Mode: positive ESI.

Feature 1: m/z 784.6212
766.6115; 32 C45H85NO6P+ (loss of H2O),
740.6049; 5,
725.5633; 15,
724.5631; 15 C42H79NO6P+ (loss of C3H8O),
643.6094; 6,
600.5807; 3,
474.3954; 7 C30H52NO3+,
448.3656; 48,
446.3532; 37,
421.3751; 3,
420.3237; 29 C22H47NO4P+,
418.3110; 5 C29H40NO+,
395.3295; 9,
393.3162; 38 C28H41O+,
392.2908; 100 C20H43NO4P+,
390.2813; 32,
365.2997; 7,
364.2640; 4 C25H34NO+,
339.2830; 6,
337.2869; 9 C18H42O3P+,
294.3220; 3,
183.9673; 5
Call: Likely the lipid PE O-40:3 (C45H86NO7P, [M+H]+). Estimated probability 0.74. It comes off at 64.1 min.

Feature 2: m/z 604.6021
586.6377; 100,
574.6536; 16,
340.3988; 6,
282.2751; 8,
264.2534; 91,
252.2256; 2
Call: The ion is C40H78NO2+. This scan alone may not settle the call. Some main peaks are unassigned, so the spectrum may be mixed. It comes off at 63.8 min.

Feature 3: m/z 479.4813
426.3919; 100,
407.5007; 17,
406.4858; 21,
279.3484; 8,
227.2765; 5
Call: Best ion formula, uncertain: C32H63O2+. This scan alone may not settle the call. Some main peaks are unassigned, so the spectrum may be mixed. It comes off at 63.8 min.

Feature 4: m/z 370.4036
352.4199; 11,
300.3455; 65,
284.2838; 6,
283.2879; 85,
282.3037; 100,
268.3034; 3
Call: The ion is C24H52NO+. This scan alone may not settle the call. Some main peaks are unassigned, so the spectrum may be mixed. It comes off at 63.8 min.

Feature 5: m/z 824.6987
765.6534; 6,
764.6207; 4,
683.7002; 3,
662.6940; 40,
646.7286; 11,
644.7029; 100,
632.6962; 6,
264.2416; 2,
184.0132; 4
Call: Best ion formula, uncertain: C49H94NO8+. This scan alone may not settle the call. It comes off at 63.7 min.

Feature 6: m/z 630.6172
612.6083; 2,
282.2793; 20 C18H36NO+,
264.2686; 100 C18H34N+,
252.2688; 12 C17H34N+
Call: Tentatively the lipid Cer 42:2;O2 (C42H81NO3, [M+H-H2O]+). Estimated probability 0.67. It comes off at 63.8 min.

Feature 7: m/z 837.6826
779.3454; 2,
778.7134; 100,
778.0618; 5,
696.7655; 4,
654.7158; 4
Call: Best ion formula, uncertain: C47H95N2NaO6P+. This scan alone may not settle the call. It comes off at 63.9 min.

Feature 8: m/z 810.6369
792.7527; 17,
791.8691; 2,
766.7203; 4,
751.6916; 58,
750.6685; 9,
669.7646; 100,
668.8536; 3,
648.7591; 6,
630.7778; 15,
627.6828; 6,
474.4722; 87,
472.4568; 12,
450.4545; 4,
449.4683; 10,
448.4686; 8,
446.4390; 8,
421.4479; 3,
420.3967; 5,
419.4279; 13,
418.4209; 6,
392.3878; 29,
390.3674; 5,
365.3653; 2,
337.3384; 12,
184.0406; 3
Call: Best ion formula, uncertain: C47H89NO7P+. Some main peaks are unassigned, so the spectrum may be mixed. It comes off at 64.0 min.

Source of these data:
Species: Homo sapiens
Acquired on: LTQ Orbitrap Velos
Material: Calu-3 2B4 cells
Time: 12 hours
Treatment: MERS-CoV delta35 mutant infection
Method: lipidomics, positive mode
Dataset: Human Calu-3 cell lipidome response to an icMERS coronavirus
